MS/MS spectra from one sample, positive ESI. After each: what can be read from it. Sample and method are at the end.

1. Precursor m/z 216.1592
67.055 <8.1%> <C5H7+>
69.071 <13.4%> <C5H9+>
71.050 <4.9%> <C4H7O+>
79.055 <5.3%> <C6H7+>
80.948 <36.4%>
81.070 <8.0%> <C6H9+>
83.086 <5.5%> <C6H11+>
90.977 <8.1%>
93.070 <7.9%> <C7H9+>
95.086 <8.5%> <C7H11+>
97.065 <11.3%> <C6H9O+>
107.086 <8.9%> <C8H11+>
109.101 <12.5%> <C8H13+>
111.117 <2.9%>
114.091 <3.0%>
121.101 <3.2%>
123.081 <2.7%>
128.951 <6.6%>
135.117 <35.2%> <C10H15+ loss of CH7NO3>
136.120 <3.5%>
141.091 <5.7%> <C8H13O2+ loss of C3H9NO>
152.143 <24.6%> <C10H18N+ loss of CH2O2 + H2O>
153.127 <14.8%> <C10H17O+ loss of CH5NO2>
155.107 <7.8%> <C9H15O2+ loss of C2H7NO>
158.174 <3.1%>
163.112 <3.3%>
170.154 <11.7%> <C10H20NO+ loss of CH2O2>
172.133 <6.8%> <C9H18NO2+ loss of C2H4O>
173.117 <6.8%> <C9H17O3+ loss of C2H5N>
176.972 <18.3%>
180.138 <18.3%> <C11H18NO+ loss of 2 H2O>
181.122 <5.2%> <C11H17O2+ loss of H2O + NH3>
192.977 <3.5%>
198.149 <100.0%> <C11H20NO2+ loss of H2O>
199.133 <4.2%> <C11H19O3+ loss of NH3>
199.152 <13.0%>
Assignment: Likely formula C11H21NO3 ([M+H]+, ion C11H22NO3+). Confidence 0.88. tR 3.2 min.
Structure candidates for C11H21NO3 [M+H]+, most likely first: 17% 11-amino-11-oxoundecanoic acid, NC(=O)CCCCCCCCCC(=O)O (in silico) | 83% other

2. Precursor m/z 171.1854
55.055 <2.3%>
59.050 <2.5%>
67.055 <34.6%> <C5H7+>
71.050 <3.2%>
72.045 <3.8%>
72.081 <10.6%> <C4H10N+ loss of C6H13N>
81.070 <3.1%>
83.086 <3.7%>
86.097 <8.1%> <C5H12N+ loss of C5H11N>
88.953 <4.8%>
89.071 <7.2%>
89.940 <2.7%>
91.055 <3.1%>
93.070 <2.9%>
95.086 <5.7%>
100.112 <100.0%> <C6H14N+ loss of C4H9N>
101.116 <6.6%>
107.951 <6.1%>
109.101 <76.5%>
110.105 <4.8%>
111.081 <5.6%>
113.108 <17.6%> <C6H13N2+ loss of C4H10>
119.086 <6.4%>
122.019 <3.6%>
125.961 <3.5%>
128.143 <4.1%> <C8H18N+ loss of C2H5N>
130.008 <4.0%>
130.966 <18.3%>
137.096 <4.3%>
141.139 <2.3%>
142.146 <66.6%>
143.150 <6.6%>
148.977 <19.2%>
150.014 <6.2%>
155.107 <14.4%>
171.186 <14.6%> <C10H23N2+ precursor>
Assignment: Likely formula C10H22N2 ([M+H]+, ion C10H23N2+). Confidence 0.84. tR 3.1 min.

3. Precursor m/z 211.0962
70.881 <2.0%>
71.050 <2.1%>
80.948 <7.7%>
81.070 <3.1%>
82.945 <3.5%>
83.086 <2.6%>
88.076 <8.8%>
88.953 <5.1%>
95.050 <5.3%> <C6H7O+>
95.086 <2.7%>
96.081 <7.3%>
97.065 <2.6%>
98.069 <2.1%>
105.034 <62.5%> <C7H5O+ benzoyl>
105.070 <2.6%>
106.037 <3.9%>
107.086 <9.7%> <C8H11+>
111.081 <2.3%>
111.914 <2.3%>
119.086 <2.8%>
121.101 <2.1%>
126.128 <6.7%>
133.101 <4.2%> <C10H13+ loss of CH2O4>
135.117 <3.6%>
141.139 <7.7%>
145.043 <5.0%>
147.025 <3.0%>
147.116 <2.3%>
149.060 <100.0%> <C9H9O2+ loss of C2H6O2>
150.063 <10.8%>
151.018 <2.3%>
151.039 <2.4%>
167.154 <6.3%>
175.147 <3.2%>
175.913 <3.0%>
194.115 <10.4%>
Assignment: [M+H]+ of C11H14O4, probably 2-(2-Hydroxyethoxy)ethyl benzoate, O=C(OCCOCCO)c1ccccc1. Likely class: Benzene and substituted derivatives. This scan alone may not settle the call. Confidence 0.71. tR 3.2 min.
Structure candidates for C11H14O4 [M+H]+, most likely first: 71% 2-(2-Hydroxyethoxy)ethyl benzoate, O=C(OCCOCCO)c1ccccc1 | 29% other

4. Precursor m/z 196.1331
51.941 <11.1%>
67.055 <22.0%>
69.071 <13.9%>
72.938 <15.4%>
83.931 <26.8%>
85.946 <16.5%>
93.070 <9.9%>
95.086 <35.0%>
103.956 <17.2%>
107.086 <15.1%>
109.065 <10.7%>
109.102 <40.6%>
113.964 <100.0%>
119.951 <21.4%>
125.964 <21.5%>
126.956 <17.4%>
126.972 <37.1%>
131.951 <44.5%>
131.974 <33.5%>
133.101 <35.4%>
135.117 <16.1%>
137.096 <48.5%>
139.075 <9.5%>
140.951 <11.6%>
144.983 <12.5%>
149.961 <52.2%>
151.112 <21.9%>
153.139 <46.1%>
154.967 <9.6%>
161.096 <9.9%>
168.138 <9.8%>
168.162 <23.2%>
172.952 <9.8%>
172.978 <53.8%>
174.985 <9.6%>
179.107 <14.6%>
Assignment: Ion formula C11H18NO2+; adduct and structure open. Much of the strong signal is not assigned to this ion. tR 3.1 min.

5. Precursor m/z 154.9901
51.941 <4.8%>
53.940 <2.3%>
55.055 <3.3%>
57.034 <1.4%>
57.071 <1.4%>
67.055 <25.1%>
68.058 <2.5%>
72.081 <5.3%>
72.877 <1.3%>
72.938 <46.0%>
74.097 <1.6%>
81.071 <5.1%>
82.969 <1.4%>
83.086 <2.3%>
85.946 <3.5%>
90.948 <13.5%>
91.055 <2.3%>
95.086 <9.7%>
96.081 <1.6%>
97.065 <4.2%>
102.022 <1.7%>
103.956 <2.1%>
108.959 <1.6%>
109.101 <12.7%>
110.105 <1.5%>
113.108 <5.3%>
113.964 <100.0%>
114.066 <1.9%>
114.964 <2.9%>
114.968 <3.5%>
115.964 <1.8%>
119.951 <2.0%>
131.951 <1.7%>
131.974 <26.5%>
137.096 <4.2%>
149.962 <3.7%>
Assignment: Probably not a sample metabolite as such: iron adduct ion, FeC4H7N2O+. Confidence 0.94. tR 3.2 min.

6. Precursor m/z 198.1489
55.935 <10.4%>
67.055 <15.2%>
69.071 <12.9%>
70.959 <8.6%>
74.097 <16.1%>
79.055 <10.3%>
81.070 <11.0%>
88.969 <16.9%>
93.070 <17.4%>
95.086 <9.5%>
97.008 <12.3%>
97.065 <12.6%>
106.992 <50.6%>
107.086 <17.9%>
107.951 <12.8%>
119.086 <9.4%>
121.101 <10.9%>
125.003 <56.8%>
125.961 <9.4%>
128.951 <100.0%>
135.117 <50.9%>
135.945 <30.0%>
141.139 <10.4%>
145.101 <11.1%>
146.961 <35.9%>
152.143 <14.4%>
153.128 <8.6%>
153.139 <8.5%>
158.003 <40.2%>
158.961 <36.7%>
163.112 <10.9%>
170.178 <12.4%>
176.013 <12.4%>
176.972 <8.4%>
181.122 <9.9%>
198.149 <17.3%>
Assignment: Ion formula probably C11H20NO2+. This scan alone may not settle the call. Much of the strong signal is not assigned to this ion. tR 3.2 min.

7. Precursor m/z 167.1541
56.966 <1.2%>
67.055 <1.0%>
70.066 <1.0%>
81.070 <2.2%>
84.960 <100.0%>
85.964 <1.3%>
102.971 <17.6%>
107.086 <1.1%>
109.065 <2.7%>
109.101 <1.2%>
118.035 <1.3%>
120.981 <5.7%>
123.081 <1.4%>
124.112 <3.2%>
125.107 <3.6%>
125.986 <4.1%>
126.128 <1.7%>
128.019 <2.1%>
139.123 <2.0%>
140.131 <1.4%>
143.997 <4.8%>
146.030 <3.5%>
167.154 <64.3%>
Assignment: Ion formula probably C10H19N2+. The call may need more than this one scan. Much of the strong signal is not assigned to this ion. tR 3.1 min.

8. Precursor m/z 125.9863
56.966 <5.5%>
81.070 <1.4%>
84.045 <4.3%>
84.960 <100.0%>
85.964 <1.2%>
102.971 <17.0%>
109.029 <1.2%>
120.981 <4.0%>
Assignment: Probably not a sample metabolite as such: calcium adduct ion, CaC3H4NO2+. Confidence 0.65. tR 3.2 min.

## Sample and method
Mass spectrometer: Q Exactive
Study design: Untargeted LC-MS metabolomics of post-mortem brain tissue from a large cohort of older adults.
Sample metadata: run type: blank
Project: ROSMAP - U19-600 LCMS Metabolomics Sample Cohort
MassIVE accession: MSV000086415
